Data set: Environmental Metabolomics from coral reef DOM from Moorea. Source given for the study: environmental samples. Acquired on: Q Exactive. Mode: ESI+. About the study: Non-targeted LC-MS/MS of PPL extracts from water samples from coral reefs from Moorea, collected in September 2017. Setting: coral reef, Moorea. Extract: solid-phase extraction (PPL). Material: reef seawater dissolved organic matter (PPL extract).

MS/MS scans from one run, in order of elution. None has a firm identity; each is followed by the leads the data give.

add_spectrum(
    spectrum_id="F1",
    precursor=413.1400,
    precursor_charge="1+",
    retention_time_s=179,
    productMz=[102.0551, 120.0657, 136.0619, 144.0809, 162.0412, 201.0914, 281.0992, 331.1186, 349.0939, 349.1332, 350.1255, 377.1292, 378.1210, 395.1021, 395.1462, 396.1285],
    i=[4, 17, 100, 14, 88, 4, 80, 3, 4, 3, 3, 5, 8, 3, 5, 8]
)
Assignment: Likely N6-Threonylcarbamoyladenosine, CC(O)C(NC(=O)Nc1ncnc2c1ncn2C1OC(CO)C(O)C1O)C(=O)O or a close isomer (C15H20N6O8, [M+H]+). Class: Purine nucleosides.
Annotated peaks: 281.0992 C10H13N6O4+; 162.0412 C6H4N5O+; 144.0809 C10H10N+; 136.0619 C5H6N5+; 120.0657 C4H10NO3+
Structure candidates for C15H20N6O8 [M+H]+, most likely first: N6-Threonylcarbamoyladenosine, CC(O)C(NC(=O)Nc1ncnc2c1ncn2C1OC(CO)C(O)C1O)C(=O)O: 0.46; CC(O)C(NC(=O)Nc1ncnc2nc[nH]c12)C(=O)OC1OC(CO)C(O)C1O: 0.03; other: 0.51

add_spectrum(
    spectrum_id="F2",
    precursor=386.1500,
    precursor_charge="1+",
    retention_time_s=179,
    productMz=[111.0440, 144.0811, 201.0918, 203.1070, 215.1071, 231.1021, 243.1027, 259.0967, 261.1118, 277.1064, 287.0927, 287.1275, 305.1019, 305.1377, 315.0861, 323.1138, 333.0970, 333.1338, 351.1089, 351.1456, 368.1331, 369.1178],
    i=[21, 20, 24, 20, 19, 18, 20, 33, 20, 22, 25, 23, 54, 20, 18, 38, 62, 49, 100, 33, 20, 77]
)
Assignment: Reads as calcium adduct ion (CaC16H28NO7+).

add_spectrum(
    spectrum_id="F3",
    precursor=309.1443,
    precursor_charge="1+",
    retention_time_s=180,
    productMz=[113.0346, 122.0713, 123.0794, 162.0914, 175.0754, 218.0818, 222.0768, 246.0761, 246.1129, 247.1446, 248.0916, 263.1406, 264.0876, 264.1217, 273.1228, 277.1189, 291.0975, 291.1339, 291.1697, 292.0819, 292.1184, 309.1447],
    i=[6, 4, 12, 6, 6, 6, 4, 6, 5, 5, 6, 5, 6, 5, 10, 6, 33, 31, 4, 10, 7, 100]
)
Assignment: The ion is C15H21N2O5+.
Annotated peaks: 309.1447 precursor; 292.1184 C15H18NO5+; 291.1339 C15H19N2O4+; 277.1189 C14H17N2O4+; 273.1228 C15H17N2O3+; 264.0876 C13H14NO5+; 248.0916 C13H14NO4+; 247.1446 C14H19N2O2+; 246.1129 C14H16NO3+; 246.0761 C13H12NO4+; 222.0768 C11H12NO4+; 218.0818 C12H12NO3+; 175.0754 C11H11O2+; 162.0914 C10H12NO+; 113.0346 C4H5N2O2+

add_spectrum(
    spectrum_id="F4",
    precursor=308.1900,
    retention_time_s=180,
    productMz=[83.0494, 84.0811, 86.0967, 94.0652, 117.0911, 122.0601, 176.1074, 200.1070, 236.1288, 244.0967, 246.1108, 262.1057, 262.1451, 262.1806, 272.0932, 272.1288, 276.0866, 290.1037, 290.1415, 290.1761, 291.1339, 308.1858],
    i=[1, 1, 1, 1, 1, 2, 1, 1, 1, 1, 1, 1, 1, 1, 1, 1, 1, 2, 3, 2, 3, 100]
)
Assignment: By mass alone: 117.0911 C6H13O2+, 94.0652 C6H8N+, 86.0967 C5H12N+, 84.0811 C5H10N+, 83.0494 C5H7O+. Often a marker: 86.0967 (leucine or isoleucine immonium), 84.0811 (lysine or pipecolate immonium); isomers are possible.

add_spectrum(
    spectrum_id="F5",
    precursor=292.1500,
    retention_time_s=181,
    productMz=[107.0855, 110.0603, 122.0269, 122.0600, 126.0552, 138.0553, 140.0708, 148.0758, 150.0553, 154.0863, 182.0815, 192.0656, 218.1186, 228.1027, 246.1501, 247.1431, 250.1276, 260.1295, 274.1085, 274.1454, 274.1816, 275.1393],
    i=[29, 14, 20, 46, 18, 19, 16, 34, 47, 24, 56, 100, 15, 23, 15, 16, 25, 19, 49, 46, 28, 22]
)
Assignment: By mass alone: 154.0863 C8H12NO2+, 140.0708 C7H10NO2+, 126.0552 C6H8NO2+, 122.0600 C7H8NO+, 110.0603 C6H8NO+, 107.0855 C8H11+.

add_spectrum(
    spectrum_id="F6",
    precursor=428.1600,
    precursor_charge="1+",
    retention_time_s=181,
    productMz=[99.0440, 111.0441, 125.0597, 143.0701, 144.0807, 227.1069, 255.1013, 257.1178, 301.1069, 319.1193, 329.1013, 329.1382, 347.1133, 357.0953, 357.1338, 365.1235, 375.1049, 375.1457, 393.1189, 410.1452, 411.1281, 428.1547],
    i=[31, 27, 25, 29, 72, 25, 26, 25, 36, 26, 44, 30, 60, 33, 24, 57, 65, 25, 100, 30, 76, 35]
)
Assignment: Likely metal adduct ion. This scan alone may not settle the call.

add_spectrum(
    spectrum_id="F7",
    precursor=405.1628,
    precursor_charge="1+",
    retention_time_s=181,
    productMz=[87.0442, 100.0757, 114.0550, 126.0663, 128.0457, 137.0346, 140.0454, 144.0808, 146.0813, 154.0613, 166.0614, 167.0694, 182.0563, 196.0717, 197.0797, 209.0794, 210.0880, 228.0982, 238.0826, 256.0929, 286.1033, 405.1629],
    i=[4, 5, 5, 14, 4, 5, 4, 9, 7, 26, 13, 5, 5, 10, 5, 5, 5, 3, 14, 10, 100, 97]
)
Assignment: By mass alone: 154.0613 C6H8N3O2+, 146.0813 C6H12NO3+, 144.0808 C10H10N+, 126.0663 C5H8N3O+, 100.0757 C5H10NO+. Tentative formulas, best first: C15H25N4O9+ 0.09.

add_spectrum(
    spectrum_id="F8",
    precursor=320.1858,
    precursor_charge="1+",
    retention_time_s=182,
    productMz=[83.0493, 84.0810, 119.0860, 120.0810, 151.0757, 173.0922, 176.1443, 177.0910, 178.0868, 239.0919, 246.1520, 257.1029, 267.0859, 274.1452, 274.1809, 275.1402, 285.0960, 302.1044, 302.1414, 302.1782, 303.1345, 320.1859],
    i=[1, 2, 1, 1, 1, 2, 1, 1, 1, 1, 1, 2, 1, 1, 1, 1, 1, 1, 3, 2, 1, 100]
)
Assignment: Ion formula probably C18H26NO4+. This scan alone may not settle the call.

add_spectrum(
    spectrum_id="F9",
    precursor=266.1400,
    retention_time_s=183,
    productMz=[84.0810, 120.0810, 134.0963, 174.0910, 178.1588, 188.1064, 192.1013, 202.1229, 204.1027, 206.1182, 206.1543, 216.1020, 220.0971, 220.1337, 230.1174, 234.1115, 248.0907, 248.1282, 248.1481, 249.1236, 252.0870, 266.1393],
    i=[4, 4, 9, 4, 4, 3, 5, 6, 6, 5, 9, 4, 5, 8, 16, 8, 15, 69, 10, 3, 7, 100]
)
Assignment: Reads as calcium adduct ion (CaC11H25NO2Na+).

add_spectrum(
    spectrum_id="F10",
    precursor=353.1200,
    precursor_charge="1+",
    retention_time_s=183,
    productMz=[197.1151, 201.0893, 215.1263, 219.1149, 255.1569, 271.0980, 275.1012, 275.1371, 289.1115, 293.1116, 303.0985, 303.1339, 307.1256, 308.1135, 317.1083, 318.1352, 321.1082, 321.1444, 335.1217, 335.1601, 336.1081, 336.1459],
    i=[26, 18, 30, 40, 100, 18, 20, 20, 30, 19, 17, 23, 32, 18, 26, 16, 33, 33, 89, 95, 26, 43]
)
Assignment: No confident match or formula.

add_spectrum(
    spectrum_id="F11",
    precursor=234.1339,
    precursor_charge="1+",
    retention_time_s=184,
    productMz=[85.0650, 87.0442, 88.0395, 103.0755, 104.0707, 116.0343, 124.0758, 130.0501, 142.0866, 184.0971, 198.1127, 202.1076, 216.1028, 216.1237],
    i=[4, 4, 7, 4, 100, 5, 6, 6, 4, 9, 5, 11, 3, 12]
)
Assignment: [M+H]+ of C10H19NO5; best candidate, uncertain: Methyl pantothenate, COC(=O)CCNC(=O)C(O)C(C)(C)CO.
Annotated peaks: 216.1237 C10H18NO4+; 202.1076 C9H16NO4+; 198.1127 C10H16NO3+; 184.0971 C9H14NO3+; 130.0501 C5H8NO3+; 124.0758 C7H10NO+; 116.0343 C4H6NO3+; 104.0707 C4H10NO2+; 88.0395 C3H6NO2+; 85.0650 C5H9O+
Structure candidates for C10H19NO5 [M+H]+, most likely first: Methyl pantothenate, COC(=O)CCNC(=O)C(O)C(C)(C)CO: 0.64; other: 0.36

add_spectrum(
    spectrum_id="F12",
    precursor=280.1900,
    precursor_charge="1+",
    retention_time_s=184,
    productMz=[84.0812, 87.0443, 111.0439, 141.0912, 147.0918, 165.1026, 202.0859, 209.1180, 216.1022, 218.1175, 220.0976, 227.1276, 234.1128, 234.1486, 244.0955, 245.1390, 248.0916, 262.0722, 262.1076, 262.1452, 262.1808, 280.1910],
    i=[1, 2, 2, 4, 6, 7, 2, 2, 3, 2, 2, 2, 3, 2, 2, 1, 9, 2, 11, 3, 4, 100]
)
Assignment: Ion formula probably C16H26NO3+. This scan alone may not settle the call.

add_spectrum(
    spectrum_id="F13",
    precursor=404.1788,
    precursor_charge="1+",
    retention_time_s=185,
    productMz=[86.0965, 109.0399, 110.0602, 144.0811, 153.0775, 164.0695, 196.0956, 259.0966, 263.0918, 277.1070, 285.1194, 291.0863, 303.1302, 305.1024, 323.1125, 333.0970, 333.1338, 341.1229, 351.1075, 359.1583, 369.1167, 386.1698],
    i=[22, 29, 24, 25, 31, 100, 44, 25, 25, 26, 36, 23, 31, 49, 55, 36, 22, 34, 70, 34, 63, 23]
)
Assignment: Likely metal adduct ion.

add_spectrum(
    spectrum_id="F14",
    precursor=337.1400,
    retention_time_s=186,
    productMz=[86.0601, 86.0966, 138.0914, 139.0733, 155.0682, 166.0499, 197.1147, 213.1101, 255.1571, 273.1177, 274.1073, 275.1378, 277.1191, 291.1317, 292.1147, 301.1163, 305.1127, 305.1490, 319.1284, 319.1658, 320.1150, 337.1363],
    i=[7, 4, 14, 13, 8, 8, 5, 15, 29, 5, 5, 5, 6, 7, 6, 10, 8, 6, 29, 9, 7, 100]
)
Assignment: Mass differences fit H2O to 319.1284, CH4O to 305.1127, C2H4O2 to 277.1191. By mass alone: 138.0914 C8H12NO+, 86.0966 C5H12N+, 86.0601 C4H8NO+.

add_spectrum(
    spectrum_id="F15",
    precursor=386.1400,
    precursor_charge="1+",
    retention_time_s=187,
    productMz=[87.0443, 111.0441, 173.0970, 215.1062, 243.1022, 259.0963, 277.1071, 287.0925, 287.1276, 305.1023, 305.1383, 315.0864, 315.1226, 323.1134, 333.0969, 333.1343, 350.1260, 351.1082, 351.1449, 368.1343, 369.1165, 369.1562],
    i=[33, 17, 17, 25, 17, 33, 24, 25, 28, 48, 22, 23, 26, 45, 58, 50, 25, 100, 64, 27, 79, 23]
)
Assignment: By mass alone: 111.0441 C6H7O2+, 87.0443 C4H7O2+.

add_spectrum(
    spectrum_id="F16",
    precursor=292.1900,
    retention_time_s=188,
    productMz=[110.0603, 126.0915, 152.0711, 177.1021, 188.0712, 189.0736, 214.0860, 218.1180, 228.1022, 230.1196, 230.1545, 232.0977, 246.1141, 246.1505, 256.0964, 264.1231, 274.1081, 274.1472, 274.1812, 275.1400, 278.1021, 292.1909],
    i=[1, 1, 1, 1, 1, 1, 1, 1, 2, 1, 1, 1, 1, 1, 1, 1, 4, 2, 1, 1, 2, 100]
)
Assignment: Ion formula probably C17H26NO3+.

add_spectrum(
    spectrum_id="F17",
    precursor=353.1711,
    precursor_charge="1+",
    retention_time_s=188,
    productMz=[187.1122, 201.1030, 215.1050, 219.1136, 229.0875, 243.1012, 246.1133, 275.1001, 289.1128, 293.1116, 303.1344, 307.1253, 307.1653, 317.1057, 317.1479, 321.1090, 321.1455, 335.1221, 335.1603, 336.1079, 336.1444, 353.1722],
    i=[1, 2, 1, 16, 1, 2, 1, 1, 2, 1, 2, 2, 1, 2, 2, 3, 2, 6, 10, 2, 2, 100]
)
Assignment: Mass differences fit NH3 to 336.1444, H2O to 335.1603, CH4O to 321.1455.

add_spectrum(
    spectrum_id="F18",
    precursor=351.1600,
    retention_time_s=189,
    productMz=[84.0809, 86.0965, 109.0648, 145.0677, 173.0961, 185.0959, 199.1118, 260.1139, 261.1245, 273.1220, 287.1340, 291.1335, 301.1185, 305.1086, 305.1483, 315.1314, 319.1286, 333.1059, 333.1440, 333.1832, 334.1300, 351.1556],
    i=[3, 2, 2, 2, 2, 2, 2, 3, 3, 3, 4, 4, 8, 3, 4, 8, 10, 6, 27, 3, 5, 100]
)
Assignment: Reads as calcium adduct ion (CaC16H27N2O4+).

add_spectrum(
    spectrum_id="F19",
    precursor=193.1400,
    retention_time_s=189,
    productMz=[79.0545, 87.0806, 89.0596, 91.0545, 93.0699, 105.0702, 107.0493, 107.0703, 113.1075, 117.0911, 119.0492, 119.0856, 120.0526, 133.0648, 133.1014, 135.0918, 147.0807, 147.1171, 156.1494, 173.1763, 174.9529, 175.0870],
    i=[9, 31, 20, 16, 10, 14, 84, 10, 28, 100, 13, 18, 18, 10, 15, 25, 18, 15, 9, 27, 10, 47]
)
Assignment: Not annotated.

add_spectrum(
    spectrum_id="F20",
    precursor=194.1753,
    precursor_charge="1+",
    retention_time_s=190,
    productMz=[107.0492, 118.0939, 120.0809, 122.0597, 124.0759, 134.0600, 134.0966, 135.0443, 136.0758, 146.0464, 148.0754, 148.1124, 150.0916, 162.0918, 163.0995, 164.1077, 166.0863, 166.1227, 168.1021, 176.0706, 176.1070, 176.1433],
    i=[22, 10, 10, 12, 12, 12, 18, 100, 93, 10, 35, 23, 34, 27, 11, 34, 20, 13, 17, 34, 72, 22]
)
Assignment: Unknown.

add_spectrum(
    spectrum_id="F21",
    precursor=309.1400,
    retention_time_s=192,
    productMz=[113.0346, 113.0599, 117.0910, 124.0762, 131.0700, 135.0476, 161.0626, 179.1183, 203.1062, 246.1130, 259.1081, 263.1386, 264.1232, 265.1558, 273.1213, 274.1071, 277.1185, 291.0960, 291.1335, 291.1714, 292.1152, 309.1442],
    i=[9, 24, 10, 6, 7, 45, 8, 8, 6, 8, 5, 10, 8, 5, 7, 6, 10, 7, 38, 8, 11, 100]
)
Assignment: By mass alone: 131.0700 C6H11O3+, 124.0762 C7H10NO+, 113.0346 C4H5N2O2+.

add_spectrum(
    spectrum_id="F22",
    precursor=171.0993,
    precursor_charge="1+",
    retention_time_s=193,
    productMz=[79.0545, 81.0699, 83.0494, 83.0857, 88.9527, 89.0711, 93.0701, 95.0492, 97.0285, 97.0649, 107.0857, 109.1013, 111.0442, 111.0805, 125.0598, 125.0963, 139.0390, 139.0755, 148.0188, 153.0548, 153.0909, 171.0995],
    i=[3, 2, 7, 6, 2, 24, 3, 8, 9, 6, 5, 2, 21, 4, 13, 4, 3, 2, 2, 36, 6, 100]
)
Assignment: The ion is C7H16NaO3+. This ion alone may not settle the call.
